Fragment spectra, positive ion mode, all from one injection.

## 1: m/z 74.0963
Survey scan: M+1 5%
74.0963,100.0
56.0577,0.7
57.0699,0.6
The ion is C4H12N+. Possibly formed in the source. Retention time: 10.9 min. Energy setting: 60.

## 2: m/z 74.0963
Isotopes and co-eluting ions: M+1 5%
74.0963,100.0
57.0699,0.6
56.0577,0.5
The ion is C4H12N+. Possibly formed in the source. Retention time: 11.3 min. Energy setting: 60.
Fragment ions: 74.0963 C4H12N+ precursor | 57.0699 C4H9+ (loss of NH3)

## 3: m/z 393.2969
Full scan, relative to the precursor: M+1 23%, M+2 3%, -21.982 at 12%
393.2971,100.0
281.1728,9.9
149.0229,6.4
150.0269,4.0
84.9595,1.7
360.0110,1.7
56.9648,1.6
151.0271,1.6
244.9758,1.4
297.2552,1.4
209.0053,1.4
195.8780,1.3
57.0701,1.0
[M+Na]+ of C22H42O4, probably Di(2-ethylhexyl) adipate, CCCCC(CC)COC(=O)CCCCC(=O)OCC(CC)CCCC. Retention time: 11.1 min. Energy setting: 60.

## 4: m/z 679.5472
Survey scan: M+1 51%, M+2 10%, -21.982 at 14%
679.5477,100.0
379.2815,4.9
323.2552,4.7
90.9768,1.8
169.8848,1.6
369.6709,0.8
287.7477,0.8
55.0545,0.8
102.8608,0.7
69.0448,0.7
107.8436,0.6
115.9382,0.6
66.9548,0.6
No annotation. Retention time: 11.2 min. Energy setting: 60.

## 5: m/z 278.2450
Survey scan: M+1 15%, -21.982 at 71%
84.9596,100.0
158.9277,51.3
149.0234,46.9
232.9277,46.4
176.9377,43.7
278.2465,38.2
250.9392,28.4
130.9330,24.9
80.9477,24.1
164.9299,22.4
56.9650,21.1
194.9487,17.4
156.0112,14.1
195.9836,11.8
The ion is C16H33NNaO+. This ion alone may not settle the call. Some main peaks are unassigned, so the spectrum may be mixed. Retention time: 10.7 min. Energy setting: 60.

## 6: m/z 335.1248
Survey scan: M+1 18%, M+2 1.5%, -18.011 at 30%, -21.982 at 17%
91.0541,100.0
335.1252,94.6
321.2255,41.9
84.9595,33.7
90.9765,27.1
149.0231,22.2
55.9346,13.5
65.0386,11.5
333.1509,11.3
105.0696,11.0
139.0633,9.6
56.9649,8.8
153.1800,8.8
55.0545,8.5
Likely Benzyl butyl phthalate, CCCCOC(=O)c1ccccc1C(=O)OCc1ccccc1 or a close isomer (C19H20O4, [M+Na]+). This scan alone may not settle the call. Retention time: 10.8 min. Energy setting: 60.
Fragment ions: 335.1252 C19H20NaO4+ precursor | 149.0231 C8H5O3+ | 105.0696 C8H9+ | 91.0541 C7H7+ | 65.0386 C5H5+ | 55.0545 C4H7+
Candidates for C19H20O4 [M+Na]+, with the chance of each: Benzyl butyl phthalate, CCCCOC(=O)c1ccccc1C(=O)OCc1ccccc1 (81%) | something else (19%)

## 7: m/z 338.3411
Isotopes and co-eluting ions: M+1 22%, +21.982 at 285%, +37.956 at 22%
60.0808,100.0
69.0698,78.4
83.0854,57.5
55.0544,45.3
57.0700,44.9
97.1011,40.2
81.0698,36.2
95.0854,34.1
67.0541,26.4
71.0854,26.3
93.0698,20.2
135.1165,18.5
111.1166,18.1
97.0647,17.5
A weak lead: FA 22:1 amide, C22H43NO, [M+H]+. Retention time: 11.3 min. Energy setting: 60.
Fragment ions: 135.1165 C10H15+ | 111.1166 C8H15+ | 97.1011 C7H13+ | 97.0647 C6H9O+ | 95.0854 C7H11+ | 93.0698 C7H9+ | 83.0854 C6H11+ | 81.0698 C6H9+ | 71.0854 C5H11+ | 69.0698 C5H9+ | 67.0541 C5H7+ | 60.0808 C3H10N+ | 57.0700 C4H9+ | 55.0544 C4H7+

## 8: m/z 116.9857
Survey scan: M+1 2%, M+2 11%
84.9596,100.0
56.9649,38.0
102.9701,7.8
Reads as inorganic or metal-containing ion. Retention time: 11.1 min. Energy setting: 60.

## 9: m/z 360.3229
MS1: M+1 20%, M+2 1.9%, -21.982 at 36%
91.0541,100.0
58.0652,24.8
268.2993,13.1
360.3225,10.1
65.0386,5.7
A weak lead: FA 22:1 amide, C22H43NO, [M+Na]+. This ion alone may not settle the call. Retention time: 11.3 min. Energy setting: 60.
Fragment ions: 360.3225 C22H43NNaO+ precursor | 268.2993 C18H38N+ (loss of C4H5NaO) | 91.0541 C7H7+ | 65.0386 C5H5+ | 58.0652 C3H8N+

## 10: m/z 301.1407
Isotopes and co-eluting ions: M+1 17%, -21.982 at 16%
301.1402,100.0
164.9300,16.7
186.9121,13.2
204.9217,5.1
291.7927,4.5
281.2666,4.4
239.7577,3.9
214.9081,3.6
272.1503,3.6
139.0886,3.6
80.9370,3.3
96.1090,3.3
The ion is C16H22NaO4+. This ion alone may not settle the call. Retention time: 10.8 min. Energy setting: 60.

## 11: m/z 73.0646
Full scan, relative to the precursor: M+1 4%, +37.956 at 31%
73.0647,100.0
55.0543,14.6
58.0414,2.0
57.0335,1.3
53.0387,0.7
Ion C4H9O+, likely [M+H]+ of C4H8O; structure open. Class: Organooxygen compounds. Retention time: 11.5 min. Energy setting: 60.
Fragment ions: 73.0647 C4H9O+ precursor | 57.0335 C3H5O+ (loss of CH4) | 55.0543 C4H7+ (loss of H2O)
Candidates for C4H8O [M+H]+, with the chance of each: Butanone, CCC(C)=O (29%) | 2-methylpropanal, CC(C)C=O (11%) | something else (60%)

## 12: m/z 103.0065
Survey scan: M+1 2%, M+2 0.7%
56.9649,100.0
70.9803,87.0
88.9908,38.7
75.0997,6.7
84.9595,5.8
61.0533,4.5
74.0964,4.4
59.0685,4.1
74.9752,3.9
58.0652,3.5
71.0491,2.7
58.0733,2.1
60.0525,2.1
Probably not a sample metabolite as such: calcium adduct ion, CaC2H7O2+. Retention time: 11.7 min. Energy setting: 60.

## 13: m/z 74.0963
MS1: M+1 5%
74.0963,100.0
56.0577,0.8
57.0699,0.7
The ion is C4H12N+. Possibly formed in the source. Retention time: 11.0 min. Energy setting: 60.

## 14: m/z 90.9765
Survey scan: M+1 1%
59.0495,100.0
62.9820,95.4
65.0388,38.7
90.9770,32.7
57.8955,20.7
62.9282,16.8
Precursor loses CO to 62.9820. Retention time: 11.0 min. Energy setting: 60.

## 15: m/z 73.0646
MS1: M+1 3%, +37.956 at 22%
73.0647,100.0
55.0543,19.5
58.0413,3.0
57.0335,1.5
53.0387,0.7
Ion C4H9O+, likely [M+H]+ of C4H8O; structure open. Class: Organooxygen compounds. Retention time: 11.2 min. Energy setting: 60.
Fragment ions: 73.0647 C4H9O+ precursor | 57.0335 C3H5O+ (loss of CH4) | 55.0543 C4H7+ (loss of H2O)
Candidates for C4H8O [M+H]+, with the chance of each: Butanone, CCC(C)=O (29%) | 2-methylpropanal, CC(C)C=O (11%) | something else (60%)

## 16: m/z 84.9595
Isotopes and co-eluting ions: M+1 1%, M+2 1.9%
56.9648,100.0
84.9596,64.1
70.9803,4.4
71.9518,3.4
Reads as inorganic or metal-containing ion. Retention time: 11.5 min. Energy setting: 60.

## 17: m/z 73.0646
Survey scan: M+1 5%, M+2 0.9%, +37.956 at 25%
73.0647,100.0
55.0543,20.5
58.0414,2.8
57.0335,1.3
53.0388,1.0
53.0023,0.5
Ion C4H9O+, likely [M+H]+ of C4H8O; structure open. Class: Organooxygen compounds. Retention time: 11.4 min. Energy setting: 60.
Fragment ions: 73.0647 C4H9O+ precursor | 57.0335 C3H5O+ (loss of CH4) | 55.0543 C4H7+ (loss of H2O)
Candidates for C4H8O [M+H]+, with the chance of each: Butanone, CCC(C)=O (29%) | 2-methylpropanal, CC(C)C=O (11%) | something else (60%)

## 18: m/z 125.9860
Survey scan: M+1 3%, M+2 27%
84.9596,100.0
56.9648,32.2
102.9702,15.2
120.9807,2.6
Probably not a sample metabolite as such: calcium adduct ion, CaC3H4NO2+. Retention time: 11.5 min. Energy setting: 60.

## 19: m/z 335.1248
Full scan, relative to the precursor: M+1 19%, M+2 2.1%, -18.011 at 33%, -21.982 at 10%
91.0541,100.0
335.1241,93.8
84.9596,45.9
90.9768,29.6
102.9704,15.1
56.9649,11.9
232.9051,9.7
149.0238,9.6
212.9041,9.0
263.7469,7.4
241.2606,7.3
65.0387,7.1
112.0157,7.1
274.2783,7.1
Likely Benzyl butyl phthalate, CCCCOC(=O)c1ccccc1C(=O)OCc1ccccc1 or a close isomer (C19H20O4, [M+Na]+). Retention time: 11.5 min. Energy setting: 60.

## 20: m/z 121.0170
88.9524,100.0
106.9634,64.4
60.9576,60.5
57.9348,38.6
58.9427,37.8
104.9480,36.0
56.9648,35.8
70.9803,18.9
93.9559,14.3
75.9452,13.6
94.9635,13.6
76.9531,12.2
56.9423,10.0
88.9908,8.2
Reads as inorganic or metal-containing ion. The spectrum may be mixed. Retention time: 10.9 min. Energy setting: 60.

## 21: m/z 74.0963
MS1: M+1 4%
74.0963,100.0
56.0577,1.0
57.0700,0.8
The ion is C4H12N+. This scan alone may not settle the call. Retention time: 10.7 min. Energy setting: 60.

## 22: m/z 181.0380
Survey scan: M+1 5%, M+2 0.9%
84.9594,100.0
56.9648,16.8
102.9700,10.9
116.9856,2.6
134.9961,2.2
Reads as inorganic or metal-containing ion. Retention time: 11.5 min. Energy setting: 60.

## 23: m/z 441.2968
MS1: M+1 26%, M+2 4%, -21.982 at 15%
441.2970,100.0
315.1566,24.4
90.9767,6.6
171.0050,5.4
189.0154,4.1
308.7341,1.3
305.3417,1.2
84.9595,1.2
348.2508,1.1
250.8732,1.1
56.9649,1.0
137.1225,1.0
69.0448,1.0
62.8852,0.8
Tentative composition C26H42NaO4+. Class: Benzene and substituted derivatives. This scan alone may not settle the call. Retention time: 11.2 min. Energy setting: 60.
Fragment ions: 441.2970 C26H42NaO4+ precursor | 315.1566 C17H24NaO4+ | 189.0154 C8H6NaO4+
Candidates for C26H42O4 [M+Na]+, with the chance of each: Diisononyl phthalate, CC(C)CCCCCCOC(=O)c1ccccc1C(=O)OCCCCCCC(C)C (26%) | Bis(3,5,5-trimethylhexyl) phthalate, CC(CCOC(=O)c1ccccc1C(=O)OCCC(C)CC(C)(C)C)CC(C)(C)C (3%) | something else (71%)

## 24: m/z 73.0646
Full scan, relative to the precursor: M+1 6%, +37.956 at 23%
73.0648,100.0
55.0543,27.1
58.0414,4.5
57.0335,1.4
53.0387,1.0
Ion C4H9O+, likely [M+H]+ of C4H8O; structure open. Class: Organooxygen compounds. Retention time: 10.7 min. Energy setting: 60.
Fragment ions: 73.0648 C4H9O+ precursor | 57.0335 C3H5O+ (loss of CH4) | 55.0543 C4H7+ (loss of H2O)
Candidates for C4H8O [M+H]+, with the chance of each: Butanone, CCC(C)=O (29%) | 2-methylpropanal, CC(C)C=O (11%) | something else (60%)

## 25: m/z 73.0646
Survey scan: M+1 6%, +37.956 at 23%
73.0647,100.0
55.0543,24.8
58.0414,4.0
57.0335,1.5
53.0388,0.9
Ion C4H9O+, likely [M+H]+ of C4H8O; structure open. Retention time: 10.9 min. Energy setting: 60.
Fragment ions: 73.0647 C4H9O+ precursor | 57.0335 C3H5O+ (loss of CH4) | 55.0543 C4H7+ (loss of H2O)
Candidates for C4H8O [M+H]+, with the chance of each: Butanone, CCC(C)=O (29%) | 2-methylpropanal, CC(C)C=O (11%) | something else (60%)

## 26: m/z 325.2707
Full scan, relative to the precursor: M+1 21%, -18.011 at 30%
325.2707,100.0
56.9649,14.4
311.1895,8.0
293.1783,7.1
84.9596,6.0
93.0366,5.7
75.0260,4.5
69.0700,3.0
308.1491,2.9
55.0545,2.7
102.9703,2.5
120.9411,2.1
No confident match or formula. Retention time: 10.7 min. Energy setting: 60.

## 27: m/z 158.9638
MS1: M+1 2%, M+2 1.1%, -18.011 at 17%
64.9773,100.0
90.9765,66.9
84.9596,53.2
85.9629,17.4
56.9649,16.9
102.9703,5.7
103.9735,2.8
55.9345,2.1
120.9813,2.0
Reads as inorganic or metal-containing ion. Retention time: 11.4 min. Energy setting: 60.

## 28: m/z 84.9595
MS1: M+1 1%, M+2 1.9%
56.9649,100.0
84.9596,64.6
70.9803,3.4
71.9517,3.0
Reads as inorganic or metal-containing ion. Retention time: 11.1 min. Energy setting: 60.

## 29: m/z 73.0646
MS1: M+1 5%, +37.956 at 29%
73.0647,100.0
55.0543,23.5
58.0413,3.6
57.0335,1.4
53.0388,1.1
Ion C4H9O+, likely [M+H]+ of C4H8O; structure open. Class: Organooxygen compounds. Retention time: 11.0 min. Energy setting: 60.
Fragment ions: 73.0647 C4H9O+ precursor | 57.0335 C3H5O+ (loss of CH4) | 55.0543 C4H7+ (loss of H2O)
Candidates for C4H8O [M+H]+, with the chance of each: Butanone, CCC(C)=O (29%) | 2-methylpropanal, CC(C)C=O (11%) | something else (60%)

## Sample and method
MS platform: Thermo Q Exactive Orbitrap
Material: cytokinins mix
Run type: standard
Method: positive mode
Sample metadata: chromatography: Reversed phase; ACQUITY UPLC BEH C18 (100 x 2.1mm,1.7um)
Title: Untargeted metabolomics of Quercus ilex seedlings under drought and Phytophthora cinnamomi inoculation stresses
